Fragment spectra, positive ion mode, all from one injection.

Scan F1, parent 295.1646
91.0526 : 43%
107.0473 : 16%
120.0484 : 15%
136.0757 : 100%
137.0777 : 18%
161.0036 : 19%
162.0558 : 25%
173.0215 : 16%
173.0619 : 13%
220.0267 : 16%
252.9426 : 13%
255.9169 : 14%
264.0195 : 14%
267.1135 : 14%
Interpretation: C15H23N2O4+; most likely C15H22N2O4 as [M+H]+. No structure assigned. Some main peaks are unassigned, so the spectrum may be mixed. Eluted at 2.0 min.

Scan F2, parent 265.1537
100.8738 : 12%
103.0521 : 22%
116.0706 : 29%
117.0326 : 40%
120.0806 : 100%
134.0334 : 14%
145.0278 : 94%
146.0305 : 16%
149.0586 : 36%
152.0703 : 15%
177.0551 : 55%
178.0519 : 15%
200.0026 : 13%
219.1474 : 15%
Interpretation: C14H21N2O3+; most likely C14H20N2O3 as [M+H]+. No structure assigned. Eluted at 2.0 min.
Ranked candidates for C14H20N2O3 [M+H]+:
- Feruloylputrescine, COc1cc(C=CC(=O)NCCCCN)ccc1O (0.30)
- COc1ccc(C=CC(=O)NCCCCN)cc1O (0.29)
- something else (0.41)
Annotated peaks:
- 177.0551 = C10H9O3+ (C4H12N2 lost)
- 152.0703 = C8H10NO2+
- 145.0278 = C9H5O2+
- 120.0806 = C8H10N+
- 117.0326 = C8H5O+
- 116.0706 = C5H10NO2+

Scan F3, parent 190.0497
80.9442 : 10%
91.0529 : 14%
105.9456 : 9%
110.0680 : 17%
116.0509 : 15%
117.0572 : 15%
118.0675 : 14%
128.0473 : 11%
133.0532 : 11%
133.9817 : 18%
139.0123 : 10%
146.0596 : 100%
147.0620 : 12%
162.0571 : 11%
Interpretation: C10H8NO3+; most likely C10H7NO3 as [M+H]+. No structure assigned. Eluted at 2.1 min.

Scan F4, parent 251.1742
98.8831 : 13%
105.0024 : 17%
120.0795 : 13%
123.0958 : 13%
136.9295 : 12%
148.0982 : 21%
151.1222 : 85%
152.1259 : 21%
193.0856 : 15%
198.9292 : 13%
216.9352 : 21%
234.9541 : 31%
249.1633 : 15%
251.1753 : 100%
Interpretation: Fragments with one fitting formula: 151.1222 C9H15N2+. No confident formula. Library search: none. Eluted at 2.2 min.

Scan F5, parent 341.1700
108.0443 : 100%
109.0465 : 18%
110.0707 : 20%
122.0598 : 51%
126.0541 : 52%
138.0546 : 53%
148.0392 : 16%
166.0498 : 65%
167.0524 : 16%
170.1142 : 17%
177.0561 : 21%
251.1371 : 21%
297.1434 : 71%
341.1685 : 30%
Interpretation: Fragments with one fitting formula: 110.0707 C5H8N3+. No confident formula. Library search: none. Eluted at 2.4 min.

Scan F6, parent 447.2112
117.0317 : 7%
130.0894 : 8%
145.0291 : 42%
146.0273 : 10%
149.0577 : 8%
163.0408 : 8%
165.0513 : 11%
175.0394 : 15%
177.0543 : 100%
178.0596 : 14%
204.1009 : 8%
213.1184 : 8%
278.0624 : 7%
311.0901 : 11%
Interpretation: Ion formula probably C23H31N2O7+. Eluted at 2.4 min.
Annotated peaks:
- 204.1009 = C12H14NO2+
- 177.0543 = C10H9O3+
- 175.0394 = C10H7O3+
- 165.0513 = C4H9N2O5+
- 145.0291 = C9H5O2+

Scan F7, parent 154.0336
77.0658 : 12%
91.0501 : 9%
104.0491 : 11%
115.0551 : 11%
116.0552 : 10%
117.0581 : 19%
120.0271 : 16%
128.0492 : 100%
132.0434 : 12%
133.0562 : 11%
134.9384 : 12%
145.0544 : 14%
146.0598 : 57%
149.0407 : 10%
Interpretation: Fragments with one fitting formula: 104.0491 C7H6N+. No confident formula. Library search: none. Eluted at 2.5 min.

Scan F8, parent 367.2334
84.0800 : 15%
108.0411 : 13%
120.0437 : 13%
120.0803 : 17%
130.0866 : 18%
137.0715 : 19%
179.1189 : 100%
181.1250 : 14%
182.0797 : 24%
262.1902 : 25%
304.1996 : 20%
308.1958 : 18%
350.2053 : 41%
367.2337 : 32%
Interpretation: Ion formula probably C18H31N4O4+. A better scan would help confirm this. Eluted at 2.5 min.
Annotated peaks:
- 367.2337 = C18H31N4O4+ (precursor)
- 350.2053 = C18H28N3O4+ (NH3 lost)
- 308.1958 = C16H26N3O3+ (C2H5NO lost)
- 262.1902 = C15H24N3O+
- 182.0797 = C7H10N4O2+•
- 137.0715 = C7H9N2O+
- 130.0866 = C6H12NO2+
- 120.0803 = C8H10N+
- 120.0437 = C7H6NO+
- 84.0800 = C5H10N+

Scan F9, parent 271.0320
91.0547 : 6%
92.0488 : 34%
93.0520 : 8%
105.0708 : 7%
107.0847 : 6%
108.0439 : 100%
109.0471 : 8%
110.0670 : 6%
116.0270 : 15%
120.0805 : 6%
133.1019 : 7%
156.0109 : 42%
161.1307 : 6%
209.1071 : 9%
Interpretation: [M+H]+ of C9H10N4O2S2, probably sulfamethizole, Cc1nnc(NS(=O)(=O)c2ccc(N)cc2)s1. Class: Benzene and substituted derivatives. Eluted at 2.6 min.
Ranked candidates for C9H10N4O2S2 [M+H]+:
- sulfamethizole, Cc1nnc(NS(=O)(=O)c2ccc(N)cc2)s1 (0.79)
- Cc1nsc(NS(=O)(=O)c2ccc(N)cc2)n1 (0.03)
- something else (0.18)
Annotated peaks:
- 156.0109 = C6H6NO2S+ from *S(=O)(=O)c1ccc(N)cc1
- 120.0805 = C8H10N+
- 116.0270 = C3H6N3S+
- 108.0439 = C6H6NO+
- 92.0488 = C6H6N+ from *c1ccc(N)cc1
- 91.0547 = C7H7+

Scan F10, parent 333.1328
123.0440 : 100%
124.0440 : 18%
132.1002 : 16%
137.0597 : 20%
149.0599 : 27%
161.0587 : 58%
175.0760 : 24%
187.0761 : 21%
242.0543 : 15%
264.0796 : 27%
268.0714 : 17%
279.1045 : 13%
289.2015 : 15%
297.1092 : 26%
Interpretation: Ion formula probably C18H21O6+. Eluted at 2.6 min.
Annotated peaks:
- 268.0714 = C16H12O4+•
- 187.0761 = C12H11O2+
- 175.0760 = C11H11O2+
- 161.0587 = C10H9O2+
- 149.0599 = C9H9O2+
- 137.0597 = C8H9O2+
- 123.0440 = C7H7O2+

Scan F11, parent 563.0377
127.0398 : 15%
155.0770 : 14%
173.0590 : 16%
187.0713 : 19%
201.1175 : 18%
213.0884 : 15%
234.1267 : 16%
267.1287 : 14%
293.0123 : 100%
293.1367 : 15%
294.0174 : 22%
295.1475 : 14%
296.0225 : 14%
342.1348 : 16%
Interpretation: Fragments with one fitting formula: 127.0398 C6H7O3+. No confident formula. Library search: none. Eluted at 2.7 min.

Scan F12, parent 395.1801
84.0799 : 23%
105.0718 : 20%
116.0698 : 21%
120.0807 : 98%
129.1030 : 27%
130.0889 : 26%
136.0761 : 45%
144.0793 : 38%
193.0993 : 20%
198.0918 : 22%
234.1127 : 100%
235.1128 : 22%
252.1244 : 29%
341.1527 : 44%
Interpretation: Fragments with one fitting formula: 136.0761 C8H10NO+, 129.1030 C6H13N2O+, 120.0807 C8H10N+, 116.0698 C5H10NO2+, 84.0799 C5H10N+. No confident formula. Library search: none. Eluted at 2.7 min.

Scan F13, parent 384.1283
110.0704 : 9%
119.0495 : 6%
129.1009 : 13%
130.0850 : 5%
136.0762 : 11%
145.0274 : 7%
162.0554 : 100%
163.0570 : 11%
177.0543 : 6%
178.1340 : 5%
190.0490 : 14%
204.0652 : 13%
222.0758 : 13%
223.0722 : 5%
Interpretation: Ion formula probably C17H22NO9+. Eluted at 2.8 min.
Annotated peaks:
- 222.0758 = C11H12NO4+
- 204.0652 = C11H10NO3+
- 190.0490 = C10H8NO3+
- 177.0543 = C10H9O3+
- 162.0554 = C9H8NO2+
- 145.0274 = C9H5O2+
- 136.0762 = C8H10NO+
- 119.0495 = C8H7O+

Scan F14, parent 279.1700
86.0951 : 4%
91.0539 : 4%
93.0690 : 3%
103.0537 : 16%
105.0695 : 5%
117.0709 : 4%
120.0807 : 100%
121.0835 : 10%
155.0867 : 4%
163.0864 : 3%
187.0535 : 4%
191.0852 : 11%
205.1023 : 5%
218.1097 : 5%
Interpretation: [M+H]+ of C15H22N2O3; a weak lead is Phenylalanylisoleucine, CCC(C)C(NC(=O)C(N)Cc1ccccc1)C(=O)O or something close to it. Class: Carboxylic acids and derivatives. Eluted at 2.8 min.
Annotated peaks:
- 120.0807 = C8H10N+
- 105.0695 = C8H9+
- 103.0537 = C8H7+
- 91.0539 = C7H7+

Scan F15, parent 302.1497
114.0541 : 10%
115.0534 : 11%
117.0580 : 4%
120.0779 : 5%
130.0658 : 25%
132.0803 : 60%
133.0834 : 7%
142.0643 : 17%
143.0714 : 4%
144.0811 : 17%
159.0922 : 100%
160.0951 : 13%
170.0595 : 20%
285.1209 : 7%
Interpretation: Likely trp-pro, NC(Cc1c[nH]c2ccccc12)C(=O)N1CCCC1C(=O)O or a close isomer (C16H19N3O3, [M+H]+). Class: Carboxylic acids and derivatives. Eluted at 2.8 min.
Ranked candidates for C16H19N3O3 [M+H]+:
- trp-pro, NC(Cc1c[nH]c2ccccc12)C(=O)N1CCCC1C(=O)O (0.82)
- something else (0.18)
Annotated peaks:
- 170.0595 = C11H8NO+
- 159.0922 = C10H11N2+
- 144.0811 = C10H10N+
- 142.0643 = C10H8N+
- 132.0803 = C9H10N+
- 130.0658 = C9H8N+
- 115.0534 = C9H7+
- 114.0541 = C5H8NO2+

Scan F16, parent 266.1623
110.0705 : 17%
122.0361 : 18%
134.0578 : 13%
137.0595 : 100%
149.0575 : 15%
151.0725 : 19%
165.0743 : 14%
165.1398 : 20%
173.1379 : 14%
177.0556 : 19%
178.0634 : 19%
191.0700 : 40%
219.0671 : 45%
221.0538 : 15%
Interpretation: Fragments with one fitting formula: 110.0705 C5H8N3+. No confident formula. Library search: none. Eluted at 2.8 min.

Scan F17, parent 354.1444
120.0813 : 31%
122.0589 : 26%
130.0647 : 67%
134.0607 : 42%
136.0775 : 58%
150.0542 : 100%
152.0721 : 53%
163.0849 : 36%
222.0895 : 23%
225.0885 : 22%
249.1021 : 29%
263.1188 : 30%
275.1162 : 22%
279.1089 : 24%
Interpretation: Ion formula probably C19H20N3O4+. Eluted at 2.8 min.
Ranked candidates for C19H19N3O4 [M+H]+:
- Cc1ncc(CO)c(C2NC(C(=O)O)Cc3c2[nH]c2ccccc32)c1O (0.50)
- something else (0.50)
Annotated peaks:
- 275.1162 = C18H15N2O+ (CH5NO3 lost)
- 263.1188 = C17H15N2O+ (C2H5NO3 lost)
- 249.1021 = C16H13N2O+
- 225.0885 = C13H11N3O+•
- 222.0895 = C12H14O4+•
- 150.0542 = C8H8NO2+
- 134.0607 = C8H8NO+
- 130.0647 = C9H8N+
- 120.0813 = C8H10N+

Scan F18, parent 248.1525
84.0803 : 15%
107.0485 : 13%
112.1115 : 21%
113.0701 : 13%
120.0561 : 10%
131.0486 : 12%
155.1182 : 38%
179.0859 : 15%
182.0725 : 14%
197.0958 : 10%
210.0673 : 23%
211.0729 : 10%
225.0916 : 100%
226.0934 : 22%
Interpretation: Fragments with one fitting formula: 155.1182 C8H15N2O+, 113.0701 C5H9N2O+, 112.1115 C7H14N+, 84.0803 C5H10N+. No confident formula. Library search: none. Eluted at 2.8 min.

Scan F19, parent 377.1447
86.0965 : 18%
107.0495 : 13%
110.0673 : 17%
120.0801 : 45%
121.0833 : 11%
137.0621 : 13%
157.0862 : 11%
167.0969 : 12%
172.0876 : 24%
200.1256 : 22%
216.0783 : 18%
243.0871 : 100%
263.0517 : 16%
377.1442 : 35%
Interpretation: Tentatively Riboflavin, Cc1cc2nc3c(=O)[nH]c(=O)nc-3n(CC(O)C(O)C(O)CO)c2cc1C (C17H20N4O6, [M+H]+). Class: Pteridines and derivatives. Eluted at 2.8 min.
Ranked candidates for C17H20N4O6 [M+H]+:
- Riboflavin, Cc1cc2nc3c(=O)[nH]c(=O)nc-3n(CC(O)C(O)C(O)CO)c2cc1C (0.58)
- Cc1ccc2c(nc3c(=O)[nH]c(=O)nc-3n2CC(O)C(O)C(O)CO)c1C (0.14)
- something else (0.28)
Annotated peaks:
- 377.1442 = C17H21N4O6+ (precursor)
- 216.0783 = C13H12O3+•
- 172.0876 = C10H10N3+
- 157.0862 = C8H13O3+
- 120.0801 = C8H10N+
- 107.0495 = C7H7O+
- 86.0965 = C5H12N+

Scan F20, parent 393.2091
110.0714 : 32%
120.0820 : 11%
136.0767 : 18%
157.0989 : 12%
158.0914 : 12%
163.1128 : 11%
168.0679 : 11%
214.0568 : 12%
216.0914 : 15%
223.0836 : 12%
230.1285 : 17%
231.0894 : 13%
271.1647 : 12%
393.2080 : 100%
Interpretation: Fragments with one fitting formula: 158.0914 C6H12N3O2+. No confident formula. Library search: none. Eluted at 2.8 min.

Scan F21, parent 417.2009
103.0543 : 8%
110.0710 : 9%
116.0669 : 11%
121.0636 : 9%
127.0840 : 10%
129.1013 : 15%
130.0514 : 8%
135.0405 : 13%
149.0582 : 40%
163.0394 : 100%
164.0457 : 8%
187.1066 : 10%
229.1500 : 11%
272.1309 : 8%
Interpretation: Ion formula probably C22H29N2O6+. A better scan would help confirm this. Eluted at 2.9 min.
Annotated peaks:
- 187.1066 = C8H15N2O3+
- 163.0394 = C9H7O3+
- 135.0405 = C3H7N2O4+
- 129.1013 = C6H13N2O+
- 103.0543 = C8H7+

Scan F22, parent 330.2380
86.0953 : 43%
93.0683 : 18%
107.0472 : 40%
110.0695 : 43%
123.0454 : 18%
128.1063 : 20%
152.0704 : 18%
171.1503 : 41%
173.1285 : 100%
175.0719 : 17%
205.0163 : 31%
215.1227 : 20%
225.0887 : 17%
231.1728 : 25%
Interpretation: The ion is C16H32N3O4+. A better scan would help confirm this. Eluted at 2.9 min.

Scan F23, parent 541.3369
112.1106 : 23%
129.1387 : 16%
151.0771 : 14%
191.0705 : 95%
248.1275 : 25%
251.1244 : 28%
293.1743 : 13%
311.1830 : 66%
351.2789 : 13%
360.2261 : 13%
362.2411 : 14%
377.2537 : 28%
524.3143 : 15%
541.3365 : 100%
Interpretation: C30H45N4O5+; most likely C30H44N4O5 as [M+H]+. No structure assigned. Eluted at 2.9 min.
Annotated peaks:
- 541.3365 = C30H45N4O5+ (precursor)
- 524.3143 = C30H42N3O5+ (NH3 lost)
- 377.2537 = C20H33N4O3+
- 360.2261 = C20H30N3O3+
- 351.2789 = C24H35N2+
- 311.1830 = C15H25N3O4+•
- 248.1275 = C14H18NO3+
- 191.0705 = C11H11O3+
- 129.1387 = C7H17N2+

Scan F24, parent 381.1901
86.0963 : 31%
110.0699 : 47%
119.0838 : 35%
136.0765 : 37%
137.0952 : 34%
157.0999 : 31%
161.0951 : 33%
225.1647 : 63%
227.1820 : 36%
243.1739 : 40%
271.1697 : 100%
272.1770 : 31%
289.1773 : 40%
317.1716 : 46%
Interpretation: Fragments with one fitting formula: 136.0765 C8H10NO+, 86.0963 C5H12N+. No confident formula. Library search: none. Eluted at 3.0 min.

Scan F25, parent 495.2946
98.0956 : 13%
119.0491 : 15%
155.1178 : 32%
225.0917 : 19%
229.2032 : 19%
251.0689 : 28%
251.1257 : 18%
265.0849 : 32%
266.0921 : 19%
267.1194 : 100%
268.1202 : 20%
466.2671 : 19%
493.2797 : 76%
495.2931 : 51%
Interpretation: Ion formula probably C28H39N4O4+. A better scan would help confirm this. Eluted at 3.0 min.
Annotated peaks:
- 495.2931 = C28H39N4O4+ (precursor)
- 466.2671 = C27H36N3O4+ (CH3N lost)
- 266.0921 = C15H12N3O2+
- 265.0849 = C17H13O3+
- 251.1257 = C12H17N3O3+•
- 225.0917 = C15H13O2+
- 155.1178 = C8H15N2O+
- 119.0491 = C8H7O+
- 98.0956 = C6H12N+

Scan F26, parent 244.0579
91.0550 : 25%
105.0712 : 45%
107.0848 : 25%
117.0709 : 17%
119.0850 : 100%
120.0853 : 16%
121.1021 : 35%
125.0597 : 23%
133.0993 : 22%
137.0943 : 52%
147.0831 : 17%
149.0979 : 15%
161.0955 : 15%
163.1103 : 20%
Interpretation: Ion formula probably C11H11NNaO4+. Some main peaks are unassigned, so the spectrum may be mixed. Eluted at 3.0 min.

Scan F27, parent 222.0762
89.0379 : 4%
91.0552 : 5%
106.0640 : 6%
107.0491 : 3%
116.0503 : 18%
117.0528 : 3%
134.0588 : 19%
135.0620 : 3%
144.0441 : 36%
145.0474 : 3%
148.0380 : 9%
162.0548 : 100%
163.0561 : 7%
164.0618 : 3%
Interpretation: C11H12NO4+; most likely C11H11NO4 as [M+H]+. No structure assigned. A better scan would help confirm this. Eluted at 3.0 min.
Ranked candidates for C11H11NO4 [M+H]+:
- Methyl 5-hydroxyoxindole-3-acetate, COC(=O)CC1C(=O)Nc2ccc(O)cc21 (0.10)
- 3,5-dihydroxy-3-(2-oxopropyl)-1H-indol-2-one, CC(=O)CC1(O)C(=O)Nc2ccc(O)cc21 (0.04)
- something else (0.86)
Annotated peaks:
- 162.0548 = C9H8NO2+ (C2H4O2 lost)
- 144.0441 = C9H6NO+ (C2H6O3 lost)
- 116.0503 = C8H6N+
- 89.0379 = C7H5+

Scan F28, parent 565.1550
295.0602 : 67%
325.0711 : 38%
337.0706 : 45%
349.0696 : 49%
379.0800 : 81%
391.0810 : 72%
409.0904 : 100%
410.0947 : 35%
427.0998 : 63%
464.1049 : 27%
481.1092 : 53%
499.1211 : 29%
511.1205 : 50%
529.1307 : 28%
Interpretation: The ion is C26H29O14+. Eluted at 3.1 min.

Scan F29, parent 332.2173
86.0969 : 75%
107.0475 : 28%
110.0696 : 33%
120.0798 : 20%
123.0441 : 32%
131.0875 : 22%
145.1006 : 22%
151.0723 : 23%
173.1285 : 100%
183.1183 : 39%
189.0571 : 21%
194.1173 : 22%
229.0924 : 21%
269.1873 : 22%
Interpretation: Ion formula probably C15H30N3O5+. A better scan would help confirm this. Eluted at 3.1 min.

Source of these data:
Species: Mus musculus
Acquired on: maXis
Treatment stage: Post-treatment
Treatment: drinking water only (control)
Material: feces
Time: day after treatment: d13
Method: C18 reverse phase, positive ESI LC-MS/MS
Tags: Metabolomics
